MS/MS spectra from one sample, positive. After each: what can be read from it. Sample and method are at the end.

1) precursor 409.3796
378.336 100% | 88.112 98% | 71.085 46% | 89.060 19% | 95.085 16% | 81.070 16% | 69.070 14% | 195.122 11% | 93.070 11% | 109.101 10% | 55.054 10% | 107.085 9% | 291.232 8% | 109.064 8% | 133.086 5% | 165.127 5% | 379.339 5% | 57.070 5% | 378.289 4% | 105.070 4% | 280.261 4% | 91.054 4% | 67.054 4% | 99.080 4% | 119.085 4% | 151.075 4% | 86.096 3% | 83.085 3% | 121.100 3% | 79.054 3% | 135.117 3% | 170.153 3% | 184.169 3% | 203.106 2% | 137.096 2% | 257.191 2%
Formula candidates: C25H49N2O2+ (score 0.55, explains 84%). Assuming C25H49N2O2+: peaks explained: 378.336 C24H44NO2+, 165.127 C11H17O+, 109.101 C8H13+, 109.064 C7H9O+, 107.085 C8H11+, 105.070 C8H9+, 95.085 C7H11+, 93.070 C7H9+, 88.112 C5H14N+, 81.070 C6H9+, 71.085 C5H11+, 69.070 C5H9+, 57.070 C4H9+, 55.054 C4H7+. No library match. Collision energy 27.5.

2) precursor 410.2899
84.044 100% C4H6NO+ | 130.050 48% C5H8NO3+ | 148.060 32% C5H10NO4+ | 102.055 29% C4H8NO2+ | 67.054 17% C5H7+ | 81.070 16% C6H9+ | 95.085 12% C7H11+ | 55.054 5% C4H7+ | 69.070 5% C5H9+ | 109.101 5% C8H13+ | 79.054 4% | 93.070 4% | 56.050 4% | 105.070 3% | 91.054 3% | 107.085 3% | 85.028 2% | 57.070 2%
C23H40NO5+; most likely C23H39NO5 as [M+H]+. No structure assigned. Collision energy 27.5.

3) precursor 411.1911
145.028 100% C9H5O2+ | 177.054 95% C10H9O3+ feruloyl acylium | 147.044 70% C9H7O2+ coumaroyl acylium | 117.033 45% C8H5O+ | 119.049 25% C8H7O+ (piece *C=Cc1ccc(O)cc1) | 235.144 17% C13H19N2O2+ (piece *NCCCCNC(=O)C=Cc1ccc(O)cc1) | 265.153 16% C14H21N2O3+ | 149.060 14% C9H9O2+ | 72.081 9% C4H10N+ | 89.038 8% C7H5+ | 135.044 6% C8H7O2+ | 91.054 4% | 411.190 3% C23H27N2O5+ (precursor) | 89.107 3%
Likely COc1cc(C=CC(=O)NCCCCNC(=O)C=Cc2ccc(O)cc2)ccc1O (C23H26N2O5, [M+H]+). Collision energy 27.5.
Possible structures for C23H26N2O5 [M+H]+ (probability): COc1cc(C=CC(=O)NCCCCNC(=O)C=Cc2ccc(O)cc2)ccc1O: 0.73 | Coumaroyl feruloylputrescine, COc1cc(C=CC(=O)N(CCCCN)C(=O)C=Cc2ccc(O)cc2)ccc1O: 0.04 | none of these: 0.23

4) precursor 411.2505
98.984 100% H4O4P+ | 57.070 70% C4H9+ | 155.010 68% C3H8O5P+ | 71.085 44% C5H11+ | 95.085 32% C7H11+ | 313.273 32% C19H37O3+ | 81.070 20% C6H9+ | 85.101 20% C6H13+ | 67.054 16% C5H7+ | 57.034 14% C3H5O+ | 239.237 11% C16H31O+ | 83.085 10% C6H11+ | 109.101 10% C8H13+ | 393.239 9% C19H38O6P+ | 69.070 9% C5H9+ | 55.054 9% C4H7+ | 116.995 7% | 97.101 7% C7H13+ | 123.117 2%
Likely the lipid LPA 16:0 (C19H39O7P, [M+H]+). Collision energy 27.5.

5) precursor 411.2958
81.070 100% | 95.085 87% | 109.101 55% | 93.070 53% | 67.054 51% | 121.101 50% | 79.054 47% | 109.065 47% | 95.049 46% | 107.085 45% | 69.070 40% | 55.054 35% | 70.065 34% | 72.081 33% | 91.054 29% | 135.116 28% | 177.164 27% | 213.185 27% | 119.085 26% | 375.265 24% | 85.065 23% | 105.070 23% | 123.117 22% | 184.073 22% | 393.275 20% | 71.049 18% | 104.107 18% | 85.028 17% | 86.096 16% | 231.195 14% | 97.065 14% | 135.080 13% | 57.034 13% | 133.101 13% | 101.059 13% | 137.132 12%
Small ions: 137.132 C10H17+, 135.116 C10H15+, 135.080 C9H11O+, 133.101 C10H13+, 123.117 C9H15+, 121.101 C9H13+, 119.085 C9H11+, 109.101 C8H13+, 109.065 C7H9O+, 107.085 C8H11+, 105.070 C8H9+, 104.107 C5H14NO+, 101.059 C5H9O2+, 97.065 C6H9O+, 95.085 C7H11+, 95.049 C6H7O+, 93.070 C7H9+, 91.054 C7H7+, 86.096 C5H12N+, 85.065 C5H9O+, 85.028 C4H5O2+, 81.070 C6H9+, 79.054 C6H7+, 72.081 C4H10N+, 71.049 C4H7O+, 70.065 C4H8N+, 69.070 C5H9+, 67.054 C5H7+, 57.034 C3H5O+, 55.054 C4H7+. Formula candidates: C21H39N4O4+ (score 0.26, explains 96%). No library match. Collision energy 27.5.

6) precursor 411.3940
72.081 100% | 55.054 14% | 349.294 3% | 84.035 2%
Formula candidates: C25H51N2O2+ (score 0.80, explains 83%). Top candidate: [M+H]+ of C25H50N2O2. Assuming C25H51N2O2+: fragments: 72.081 C4H10N+, 55.054 C4H7+. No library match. Collision energy 27.5.

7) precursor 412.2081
104.107 100% C5H14NO+ | 184.073 87% C5H15NO4P+ | 86.096 79% C5H12N+ | 125.000 40% C2H6O4P+ | 412.207 30% C17H35NO8P+ (precursor) | 67.054 24% C5H7+ | 60.081 20% C3H10N+ | 85.028 18% C4H5O2+ | 109.101 15% C8H13+ | 69.070 13% C5H9+ | 70.065 12% C4H8N+ | 69.033 12% C4H5O+ | 81.070 11% C6H9+ | 95.085 11% C7H11+ | 72.080 10% C4H10N+ | 105.018 10% C3H5O4+ | 71.073 10% | 127.038 9% C6H7O3+ | 55.054 9% C4H7+ | 87.007 9% C3H3O3+ | 97.028 8% C5H5O2+ | 109.028 7% C6H5O2+ | 79.054 7% C6H7+ | 81.033 7% C5H5O+ | 93.069 4% C7H9+ | 95.049 4% C6H7O+ | 231.048 4% | 57.034 4% | 71.049 4% | 107.085 3% | 147.080 3% | 393.275 3% | 121.100 3% | 229.143 3% | 98.984 3% | 105.069 3%
A weak lead: LPC 9:1;O, C17H34NO8P, [M+H]+. Collision energy 27.5.

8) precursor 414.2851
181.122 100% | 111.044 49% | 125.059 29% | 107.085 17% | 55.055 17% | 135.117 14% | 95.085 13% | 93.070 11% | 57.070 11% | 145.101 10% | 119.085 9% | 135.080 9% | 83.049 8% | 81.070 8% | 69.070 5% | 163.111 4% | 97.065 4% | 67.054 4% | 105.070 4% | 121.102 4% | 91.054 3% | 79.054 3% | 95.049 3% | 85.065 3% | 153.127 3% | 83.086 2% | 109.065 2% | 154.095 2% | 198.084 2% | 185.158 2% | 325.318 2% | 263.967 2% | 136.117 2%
Formula candidates: C22H40NO6+ (score 0.88, explains 100%). Assuming C22H40NO6+: fragment formulas: 181.122 C11H17O2+, 163.111 C11H15O+, 145.101 C11H13+, 135.117 C10H15+, 135.080 C9H11O+, 125.059 C7H9O2+, 119.085 C9H11+, 111.044 C6H7O2+, 107.085 C8H11+, 97.065 C6H9O+, 95.085 C7H11+, 93.070 C7H9+, 83.049 C5H7O+, 81.070 C6H9+, 69.070 C5H9+, 57.070 C4H9+, 55.055 C4H7+. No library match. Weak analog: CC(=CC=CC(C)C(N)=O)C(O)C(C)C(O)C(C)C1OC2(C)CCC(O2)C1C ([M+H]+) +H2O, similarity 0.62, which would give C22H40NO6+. Collision energy 27.5.

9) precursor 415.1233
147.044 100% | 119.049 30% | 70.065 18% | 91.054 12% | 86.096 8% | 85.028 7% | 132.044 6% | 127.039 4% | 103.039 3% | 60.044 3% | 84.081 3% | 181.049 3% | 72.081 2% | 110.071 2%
Small ions: 91.054 C7H7+, 86.096 C5H12N+, 85.028 C4H5O2+, 70.065 C4H8N+. No formula scored well. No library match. Collision energy 27.5.

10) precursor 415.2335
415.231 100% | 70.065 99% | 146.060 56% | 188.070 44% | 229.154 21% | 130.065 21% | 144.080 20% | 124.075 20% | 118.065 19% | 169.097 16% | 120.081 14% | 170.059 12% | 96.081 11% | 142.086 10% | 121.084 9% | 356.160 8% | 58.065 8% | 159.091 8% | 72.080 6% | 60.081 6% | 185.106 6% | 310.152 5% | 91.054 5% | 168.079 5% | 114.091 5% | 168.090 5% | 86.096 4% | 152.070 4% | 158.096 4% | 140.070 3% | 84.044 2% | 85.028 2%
Formula candidates: C22H31N4O4+ (score 0.60, explains 97%). Top candidate: [M+H]+ of C22H30N4O4. Assuming C22H31N4O4+: assigned ions: 356.160 C19H22N3O4+, 229.154 C11H21N2O3+, 188.070 C11H10NO2+, 185.106 C12H13N2+, 170.059 C11H8NO+, 169.097 C8H13N2O2+, 159.091 C10H11N2+, 152.070 C8H10NO2+, 146.060 C9H8NO+, 144.080 C10H10N+, 142.086 C7H12NO2+, 130.065 C9H8N+, 124.075 C7H10NO+, 120.081 C8H10N+, 118.065 C8H8N+, 114.091 C6H12NO+, 96.081 C6H10N+, 91.054 C7H7+, 86.096 C5H12N+, 72.080 C4H10N+, 70.065 C4H8N+, 60.081 C3H10N+, 58.065 C3H8N+. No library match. Collision energy 27.5.

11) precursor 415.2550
70.065 100% C4H8N+ | 229.154 31% C11H21N2O3+ | 72.081 16% C4H10N+ | 159.112 9% C7H15N2O2+ | 60.044 5% C2H6NO+ | 86.096 3% | 114.091 3% | 87.055 2% | 84.081 2%
[M+H]+ of C19H34N4O6; a weak lead is CCC(C)C(NC(=O)C1CCCN1C(=O)C(NC(=O)C(N)CO)C(C)C)C(=O)O or something close to it. Collision energy 27.5.
Possible structures for C19H34N4O6 [M+H]+ (probability): CCC(C)C(NC(=O)C1CCCN1C(=O)C(NC(=O)C(N)CO)C(C)C)C(=O)O: 0.18 | CCC(C)C(NC(=O)C1CCCN1C(=O)C(CO)NC(=O)C(N)C(C)C)C(=O)O (in silico): 0.04 | none of these: 0.78

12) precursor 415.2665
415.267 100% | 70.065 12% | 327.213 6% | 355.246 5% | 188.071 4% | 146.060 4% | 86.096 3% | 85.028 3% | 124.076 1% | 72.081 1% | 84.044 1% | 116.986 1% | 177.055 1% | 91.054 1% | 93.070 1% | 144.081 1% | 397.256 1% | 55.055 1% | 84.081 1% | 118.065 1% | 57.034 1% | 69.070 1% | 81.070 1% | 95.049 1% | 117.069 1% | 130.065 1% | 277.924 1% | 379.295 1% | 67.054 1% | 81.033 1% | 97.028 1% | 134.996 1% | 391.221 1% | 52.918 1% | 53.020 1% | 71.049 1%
Small ions: 130.065 C9H8N+, 124.076 C7H10NO+, 118.065 C8H8N+, 117.069 C9H9+, 95.049 C6H7O+, 93.070 C7H9+, 91.054 C7H7+, 86.096 C5H12N+, 85.028 C4H5O2+, 84.081 C5H10N+, 84.044 C4H6NO+, 81.070 C6H9+, 72.081 C4H10N+, 70.065 C4H8N+, 69.070 C5H9+, 57.034 C3H5O+, 55.055 C4H7+. No formula scored well. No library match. Collision energy 27.5.

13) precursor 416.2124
85.028 100% C4H5O2+ | 145.049 28% C6H9O4+ | 97.028 23% C5H5O2+ | 127.039 18% C6H7O3+ | 69.033 17% C4H5O+ | 61.029 10% C2H5O2+ | 163.060 8% C6H11O5+ | 81.033 7% C5H5O+ | 109.028 7% C6H5O2+ | 91.039 6% C3H7O3+ | 99.044 3% | 57.034 2% | 84.044 2% | 71.049 2%
[M+NH4]+ of C16H30O11; a weak lead is CCCCOC1OC(CO)C(OC2OC(CO)C(O)C(O)C2O)C(O)C1O or something close to it. Collision energy 27.5.
Possible structures for C16H30O11 [M+NH4]+ (probability): CCCCOC1OC(CO)C(OC2OC(CO)C(O)C(O)C2O)C(O)C1O: 0.34 | none of these: 0.66

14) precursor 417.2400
81.070 100% C6H9+ | 98.984 98% H4O4P+ | 155.010 90% C3H8O5P+ | 95.085 84% C7H11+ | 67.054 82% C5H7+ | 263.237 47% C18H31O+ | 56.965 40% | 109.101 33% C8H13+ | 297.064 29% | 271.085 29% | 93.069 24% C7H9+ | 55.055 23% C4H7+ | 215.022 23% | 91.054 22% C7H7+ | 121.101 21% C9H13+ | 79.054 20% C6H7+ | 107.085 18% C8H11+ | 395.135 17% | 197.011 17% | 69.070 16% C5H9+ | 253.074 16% | 149.048 15% | 83.085 15% C6H11+ | 245.226 14% C18H29+ | 105.070 13% C8H9+ | 167.059 13% | 57.034 12% C3H5O+ | 71.085 12% C5H11+ | 123.117 11% C9H15+ | 99.080 11% C6H11O+ | 133.101 10% C10H13+ | 57.070 10% C4H9+ | 241.001 7% | 147.116 6% C11H15+ | 161.132 5% C12H17+ | 97.064 5% C6H9O+
Tentative composition C21H38O6P+. Collision energy 27.5.
Possible structures for C21H37O6P [M+H]+ (probability): CPA(18:2(9Z,12Z)/0:0), CCCCCC=CCC=CCCCCCCCC(=O)OCC1COP(=O)(O)O1: 0.43 | none of these: 0.57

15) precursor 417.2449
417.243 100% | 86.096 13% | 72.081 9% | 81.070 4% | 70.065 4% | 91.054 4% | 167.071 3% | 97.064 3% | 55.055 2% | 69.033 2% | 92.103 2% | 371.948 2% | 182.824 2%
Small ions: 167.071 C9H11O3+, 97.064 C6H9O+, 91.054 C7H7+, 86.096 C5H12N+, 81.070 C6H9+, 72.081 C4H10N+, 70.065 C4H8N+, 69.033 C4H5O+, 55.055 C4H7+. No formula scored well. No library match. Collision energy 27.5.

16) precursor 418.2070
239.127 100% C13H19O4+ | 147.044 29% C9H7O2+ | 179.107 28% C11H15O2+ | 93.070 28% C7H9+ | 133.101 28% C10H13+ | 165.054 21% C9H9O3+ | 69.034 20% C4H5O+ | 161.096 19% C11H13O+ | 175.112 18% C12H15O+ | 107.085 17% C8H11+ | 109.065 14% C7H9O+ | 81.070 14% C6H9+ | 91.054 13% C7H7+ | 121.065 13% C8H9O+ | 81.033 12% C5H5O+ | 70.065 12% | 85.028 11% C4H5O2+ | 137.060 10% C8H9O2+ | 60.056 10% | 123.080 10% C8H11O+ | 105.070 9% C8H9+ | 119.049 9% C8H7O+ | 72.081 9% | 83.049 8% C5H7O+ | 84.081 7% | 95.049 7% C6H7O+ | 119.085 7% C9H11+ | 221.117 7% C13H17O3+ | 79.054 6% C6H7+ | 188.070 6% C11H10NO2+ | 84.044 6% | 157.100 6% C12H13+ | 203.106 6% C13H15O2+ | 86.096 5% | 110.072 5% | 67.054 5% C5H7+
C19H32NO9+; most likely C19H28O9 as [M+NH4]+. No structure assigned. Collision energy 27.5.

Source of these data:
Species named by the depositors: Triticum aestivum
Mass spectrometer: Q Exactive
Dataset: Reference metabolome of Triticum aestivum, several tissues, redundant spectra removed
